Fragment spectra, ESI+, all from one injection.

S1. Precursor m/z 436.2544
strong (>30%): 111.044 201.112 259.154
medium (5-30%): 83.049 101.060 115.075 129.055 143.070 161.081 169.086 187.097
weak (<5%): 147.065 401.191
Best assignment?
[M+NH4]+ of C20H34O9; probably (AA-BD)2 linear, O=C(O)CCCCC(=O)OCCCCOC(=O)CCCCC(=O)OCCCCO or a near isomer. Estimated probability 0.88. Observed at 8.2 min.
Peak formulas, by exact mass: 83.049 C5H7O+; 101.060 C5H9O2+; 111.044 C6H7O2+; 115.075 C6H11O2+; 129.055 C6H9O3+; 143.070 C7H11O3+; 161.081 C7H13O4+; 169.086 C9H13O3+; 187.097 C9H15O4+; 201.112 C10H17O4+; 259.154 C13H23O5+

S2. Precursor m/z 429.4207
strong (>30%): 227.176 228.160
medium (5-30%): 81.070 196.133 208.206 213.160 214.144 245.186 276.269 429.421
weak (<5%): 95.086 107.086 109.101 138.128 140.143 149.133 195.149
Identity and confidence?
Ion formula probably C29H53N2+. Much of the strong signal is not assigned to this ion. Observed at 8.2 min.

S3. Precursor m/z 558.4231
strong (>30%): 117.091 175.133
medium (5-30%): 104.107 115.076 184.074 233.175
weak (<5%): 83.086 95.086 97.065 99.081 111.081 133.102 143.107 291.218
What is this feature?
Tentatively PPG (9), CC(O)COC(C)COC(C)COC(C)COC(C)COC(C)COC(C)COC(C)COC(C)CO (C27H56O10, [M+NH4]+). Likely class: Organooxygen compounds. Estimated probability 0.64. Observed at 8.2 min.
Candidates for C27H56O10 [M+NH4]+, with the chance of each: PPG (9), CC(O)COC(C)COC(C)COC(C)COC(C)COC(C)COC(C)COC(C)COC(C)CO (0.64); other (0.36)
Peak formulas, by exact mass: 99.081 C6H11O+; 111.081 C7H11O+; 115.076 C6H11O2+; 117.091 C6H13O2+; 143.107 C8H15O2+; 175.133 C9H19O3+; 184.074 C9H12O4+•; 233.175 C12H25O4+

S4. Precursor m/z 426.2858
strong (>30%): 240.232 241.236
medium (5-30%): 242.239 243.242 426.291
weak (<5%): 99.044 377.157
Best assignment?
Ion formula probably C23H40NO6+. The call may need more than this one scan. Observed at 8.3 min.

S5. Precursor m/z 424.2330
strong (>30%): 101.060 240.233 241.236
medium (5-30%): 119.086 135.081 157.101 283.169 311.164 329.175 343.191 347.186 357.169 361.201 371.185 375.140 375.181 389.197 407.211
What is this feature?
Composition C22H34NO7+; not identified further. Estimated probability 0.99. Observed at 8.3 min.
Peak formulas, by exact mass: 101.060 C5H9O2+; 119.086 C9H11+; 135.081 C9H11O+; 157.101 C12H13+; 240.233 C15H30NO+; 283.169 C19H23O2+; 311.164 C20H23O3+; 329.175 C20H25O4+; 343.191 C21H27O4+; 347.186 C20H27O5+; 357.169 C21H25O5+; 361.201 C21H29O5+; 371.185 C22H27O5+; 375.181 C21H27O6+; 389.197 C22H29O6+

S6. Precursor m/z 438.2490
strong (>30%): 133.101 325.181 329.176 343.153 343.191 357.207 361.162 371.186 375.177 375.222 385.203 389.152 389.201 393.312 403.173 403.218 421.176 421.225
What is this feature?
C23H36NO7+; most likely C23H32O7 as [M+NH4]+. No structure assigned. Estimated probability 0.95. Observed at 8.3 min.
Peak formulas, by exact mass: 133.101 C10H13+; 325.181 C21H25O3+; 329.176 C20H25O4+; 343.153 C20H23O5+; 343.191 C21H27O4+; 357.207 C22H29O4+; 371.186 C22H27O5+

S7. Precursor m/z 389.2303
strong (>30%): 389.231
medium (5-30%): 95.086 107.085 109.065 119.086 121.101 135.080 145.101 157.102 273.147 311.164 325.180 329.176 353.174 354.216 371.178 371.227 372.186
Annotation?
Ion formula probably C21H34NaO5+. A better scan would help confirm this. Estimated probability 0.84. Observed at 8.4 min.
Candidates for C21H34O5 [M+Na]+, with the chance of each: Prostaglandin E2 methyl ester, CCCCCC(O)C=CC1C(O)CC(=O)C1CC=CCCCC(=O)OC (0.13); Prostaglandin D2 methyl ester, CCCCCC(O)C=CC1C(=O)CC(O)C1CC=CCCCC(=O)OC (0.05); other (0.82)
Peak formulas, by exact mass: 95.086 C7H11+; 107.085 C8H11+; 109.065 C7H9O+; 119.086 C9H11+; 121.101 C9H13+; 135.080 C9H11O+; 145.101 C11H13+; 157.102 C12H13+; 273.147 C15H22NaO3+; 389.231 precursor

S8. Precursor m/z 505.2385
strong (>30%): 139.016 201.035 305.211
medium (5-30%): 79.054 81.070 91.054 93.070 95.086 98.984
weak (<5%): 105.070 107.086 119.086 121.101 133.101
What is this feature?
By mass alone: 95.086 C7H11+, 93.070 C7H9+, 91.054 C7H7+, 81.070 C6H9+, 79.054 C6H7+. Formula: undetermined. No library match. Observed at 8.4 min.

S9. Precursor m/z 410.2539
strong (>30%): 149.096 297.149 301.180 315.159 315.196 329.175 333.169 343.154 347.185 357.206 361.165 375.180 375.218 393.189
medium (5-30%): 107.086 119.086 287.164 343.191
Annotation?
C22H36NO6+; most likely C22H32O6 as [M+NH4]+. No structure assigned. Estimated probability 0.96. Observed at 8.6 min.
Peak formulas, by exact mass: 107.086 C8H11+; 119.086 C9H11+; 149.096 C10H13O+; 297.149 C19H21O3+; 301.180 C19H25O3+; 315.159 C19H23O4+; 315.196 C20H27O3+; 329.175 C20H25O4+; 333.169 C19H25O5+; 343.191 C21H27O4+; 347.185 C20H27O5+; 357.206 C22H29O4+

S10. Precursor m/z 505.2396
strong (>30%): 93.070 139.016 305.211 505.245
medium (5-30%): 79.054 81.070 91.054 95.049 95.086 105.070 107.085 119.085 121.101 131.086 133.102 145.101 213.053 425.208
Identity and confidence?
C25H38NaO9+; most likely C25H38O9 as [M+Na]+. No structure assigned. Another ion of the same compound would help confirm this. Estimated probability 0.79. Observed at 8.7 min.
Peak formulas, by exact mass: 79.054 C6H7+; 81.070 C6H9+; 91.054 C7H7+; 93.070 C7H9+; 95.049 C6H7O+; 95.086 C7H11+; 105.070 C8H9+; 107.085 C8H11+; 119.085 C9H11+; 121.101 C9H13+; 131.086 C10H11+; 133.102 C10H13+; 145.101 C11H13+; 213.053 C11H10NaO3+; 305.211 C19H29O3+; 505.245 precursor

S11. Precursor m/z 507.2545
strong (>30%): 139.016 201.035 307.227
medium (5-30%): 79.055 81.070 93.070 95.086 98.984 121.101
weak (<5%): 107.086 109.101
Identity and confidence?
By mass alone: 121.101 C9H13+, 95.086 C7H11+, 93.070 C7H9+, 81.070 C6H9+, 79.055 C6H7+. Formula: undetermined. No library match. Observed at 8.7 min.

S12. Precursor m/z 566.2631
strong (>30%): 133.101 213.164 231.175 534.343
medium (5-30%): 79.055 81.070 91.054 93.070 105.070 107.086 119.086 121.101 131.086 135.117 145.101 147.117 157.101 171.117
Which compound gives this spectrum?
Ion formula probably C25H44NO11S+. Estimated probability 0.75. Observed at 8.8 min.
Peak formulas, by exact mass: 79.055 C6H7+; 81.070 C6H9+; 91.054 C7H7+; 93.070 C7H9+; 105.070 C8H9+; 107.086 C8H11+; 119.086 C9H11+; 121.101 C9H13+; 131.086 C10H11+; 133.101 C10H13+; 135.117 C10H15+; 145.101 C11H13+; 147.117 C11H15+; 157.101 C12H13+; 171.117 C13H15+; 213.164 C16H21+; 231.175 C16H23O+

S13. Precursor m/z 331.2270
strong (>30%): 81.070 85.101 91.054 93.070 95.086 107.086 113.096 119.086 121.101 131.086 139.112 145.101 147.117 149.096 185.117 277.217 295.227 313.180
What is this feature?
Composition C21H31O3+; not identified further. Estimated probability 1.00. Observed at 8.9 min.
Peak formulas, by exact mass: 81.070 C6H9+; 85.101 C6H13+; 91.054 C7H7+; 93.070 C7H9+; 95.086 C7H11+; 107.086 C8H11+; 113.096 C7H13O+; 119.086 C9H11+; 121.101 C9H13+; 131.086 C10H11+; 139.112 C9H15O+; 145.101 C11H13+; 147.117 C11H15+; 149.096 C10H13O+; 185.117 C10H17O3+; 277.217 C18H29O2+

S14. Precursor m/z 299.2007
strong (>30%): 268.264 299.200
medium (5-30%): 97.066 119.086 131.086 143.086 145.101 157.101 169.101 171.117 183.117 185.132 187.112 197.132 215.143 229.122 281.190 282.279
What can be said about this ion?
Composition C20H27O2+; not identified further. Observed at 9.2 min.

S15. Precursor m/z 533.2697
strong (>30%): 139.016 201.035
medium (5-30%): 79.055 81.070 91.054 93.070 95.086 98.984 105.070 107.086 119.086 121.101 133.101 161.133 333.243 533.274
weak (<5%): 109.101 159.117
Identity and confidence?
By mass alone: 161.133 C12H17+, 133.101 C10H13+, 121.101 C9H13+, 119.086 C9H11+, 107.086 C8H11+, 105.070 C8H9+, 95.086 C7H11+, 93.070 C7H9+, 91.054 C7H7+, 81.070 C6H9+, 79.055 C6H7+. Formula candidates: C26H46O7PS+ (100% of fragment height). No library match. Observed at 9.2 min.

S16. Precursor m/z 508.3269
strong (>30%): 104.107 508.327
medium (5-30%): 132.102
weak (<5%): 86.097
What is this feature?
[M+H]+ of C28H45NO7; probably CCC=CCC=CCC=CCC=CCC=CCC(=O)OCC(O)COC(OCC[N+](C)(C)C)C(=O)[O-] or a near isomer. Estimated probability 0.71. Observed at 9.2 min.
Candidates for C28H45NO7 [M+H]+, with the chance of each: CCC=CCC=CCC=CCC=CCC=CCC(=O)OCC(O)COC(OCC[N+](C)(C)C)C(=O)[O-] (0.71); other (0.29)
Peak formulas, by exact mass: 86.097 C5H12N+; 104.107 C5H14NO+; 132.102 C6H14NO2+; 508.327 precursor

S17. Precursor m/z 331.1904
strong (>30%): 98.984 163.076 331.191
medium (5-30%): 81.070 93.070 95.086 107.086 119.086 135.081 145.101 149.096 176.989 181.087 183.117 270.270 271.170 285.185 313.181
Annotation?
Composition C20H27O4+; not identified further. Observed at 9.3 min.

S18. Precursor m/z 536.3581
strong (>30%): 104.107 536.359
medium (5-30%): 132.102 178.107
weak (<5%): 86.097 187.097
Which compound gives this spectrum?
[M+H]+ of C30H49NO7; probably LDGCC 20:5, CCC=CCC=CCC=CCC=CCC=CCCCC(=O)OCC(O)COC(OCC[N+](C)(C)C)C(=O)[O-] or a near isomer. A better scan would help confirm this. Estimated probability 0.77. Observed at 9.5 min.
Candidates for C30H49NO7 [M+H]+, with the chance of each: LDGCC 20:5, CCC=CCC=CCC=CCC=CCC=CCCCC(=O)OCC(O)COC(OCC[N+](C)(C)C)C(=O)[O-] (0.23); other (0.77)
Peak formulas, by exact mass: 104.107 C5H14NO+; 132.102 C6H14NO2+; 178.107 C7H16NO4+; 187.097 C9H15O4+; 536.359 precursor

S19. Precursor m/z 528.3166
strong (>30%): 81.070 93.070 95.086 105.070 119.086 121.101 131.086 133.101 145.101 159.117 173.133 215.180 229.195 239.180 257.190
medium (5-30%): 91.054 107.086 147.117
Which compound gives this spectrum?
Ion formula probably C27H46NO9+. Estimated probability 0.60. Observed at 9.5 min.
Peak formulas, by exact mass: 81.070 C6H9+; 91.054 C7H7+; 93.070 C7H9+; 95.086 C7H11+; 105.070 C8H9+; 107.086 C8H11+; 119.086 C9H11+; 121.101 C9H13+; 131.086 C10H11+; 133.101 C10H13+; 145.101 C11H13+; 147.117 C11H15+; 159.117 C12H15+; 173.133 C13H17+; 215.180 C16H23+; 229.195 C17H25+; 239.180 C18H23+; 257.190 C18H25O+

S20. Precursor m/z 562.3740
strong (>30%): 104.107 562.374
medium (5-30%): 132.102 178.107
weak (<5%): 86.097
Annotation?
Tentatively LDGCC 22:6, CCC=CCC=CCC=CCC=CCC=CCC=CCCC(=O)OCC(O)COC(OCC[N+](C)(C)C)C(=O)[O-] or a related isomer (C32H51NO7, [M+H]+). Likely class: Glycerolipids. Estimated probability 0.67. Observed at 9.7 min.
Candidates for C32H51NO7 [M+H]+, with the chance of each: LDGCC 22:6, CCC=CCC=CCC=CCC=CCC=CCC=CCCC(=O)OCC(O)COC(OCC[N+](C)(C)C)C(=O)[O-] (0.67); CCC=CCC=CCC=CCC=CCC=CCC=CCCC(=O)OC(CO)COC(OCC[N+](C)(C)C)C(=O)[O-] (in silico) (0.03); other (0.30)
Peak formulas, by exact mass: 86.097 C5H12N+; 104.107 C5H14NO+; 132.102 C6H14NO2+; 178.107 C7H16NO4+; 562.374 precursor

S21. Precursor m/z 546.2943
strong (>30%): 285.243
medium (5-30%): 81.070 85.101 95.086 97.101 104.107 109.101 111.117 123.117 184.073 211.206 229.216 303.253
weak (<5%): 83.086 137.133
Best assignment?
A weak lead: SQMG 14:0, C23H44O11S, [M+NH4]+. Estimated probability 0.67. Observed at 10.0 min.
Peak formulas, by exact mass: 81.070 C6H9+; 85.101 C6H13+; 95.086 C7H11+; 97.101 C7H13+; 109.101 C8H13+; 111.117 C8H15+; 123.117 C9H15+; 211.206 C14H27O+; 229.216 C14H29O2+; 285.243 C17H33O3+; 303.253 C17H35O4+

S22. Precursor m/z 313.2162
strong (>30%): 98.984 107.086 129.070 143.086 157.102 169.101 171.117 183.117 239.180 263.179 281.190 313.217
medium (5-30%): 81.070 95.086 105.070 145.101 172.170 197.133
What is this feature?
Composition C21H29O2+; not identified further. Estimated probability 1.00. Observed at 10.1 min.
Peak formulas, by exact mass: 81.070 C6H9+; 95.086 C7H11+; 105.070 C8H9+; 107.086 C8H11+; 129.070 C10H9+; 143.086 C11H11+; 145.101 C11H13+; 157.102 C12H13+; 169.101 C13H13+; 171.117 C13H15+; 183.117 C14H15+; 197.133 C15H17+; 239.180 C18H23+; 263.179 C20H23+; 281.190 C20H25O+; 313.217 precursor

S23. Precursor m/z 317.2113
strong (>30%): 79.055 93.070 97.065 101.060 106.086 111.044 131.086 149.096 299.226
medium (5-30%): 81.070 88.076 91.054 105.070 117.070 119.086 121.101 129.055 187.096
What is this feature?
C20H29O3+; most likely C20H28O3 as [M+H]+. No structure assigned. Estimated probability 0.72. Observed at 10.2 min.
Peak formulas, by exact mass: 79.055 C6H7+; 81.070 C6H9+; 91.054 C7H7+; 93.070 C7H9+; 97.065 C6H9O+; 101.060 C5H9O2+; 105.070 C8H9+; 111.044 C6H7O2+; 117.070 C9H9+; 119.086 C9H11+; 121.101 C9H13+; 129.055 C6H9O3+; 131.086 C10H11+; 149.096 C10H13O+

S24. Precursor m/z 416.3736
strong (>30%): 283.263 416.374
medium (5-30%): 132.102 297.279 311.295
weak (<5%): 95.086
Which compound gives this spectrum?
Ion formula probably C24H50NO4+. Estimated probability 0.80. Observed at 10.2 min.
Peak formulas, by exact mass: 132.102 C6H14NO2+; 283.263 C18H35O2+; 297.279 C19H37O2+; 311.295 C20H39O2+; 416.374 precursor

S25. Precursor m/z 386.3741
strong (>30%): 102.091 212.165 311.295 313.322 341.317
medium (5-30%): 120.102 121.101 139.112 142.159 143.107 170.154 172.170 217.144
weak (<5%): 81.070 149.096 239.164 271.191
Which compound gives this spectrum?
Ion formula probably C22H48N3O2+. A better scan would help confirm this. Estimated probability 0.84. Observed at 10.5 min.
Peak formulas, by exact mass: 102.091 C5H12NO+; 120.102 C5H14NO2+; 121.101 C9H13+; 139.112 C9H15O+; 142.159 C9H20N+; 143.107 C8H15O2+; 149.096 C10H13O+; 170.154 C10H20NO+; 172.170 C10H22NO+; 212.165 C12H22NO2+; 311.295 C20H39O2+; 313.322 C19H41N2O+; 341.317 C20H41N2O2+

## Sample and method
Source given for the study: Ocean Environmental Samples
Acquired on: Q Exactive
Method: Q Exactive
Project: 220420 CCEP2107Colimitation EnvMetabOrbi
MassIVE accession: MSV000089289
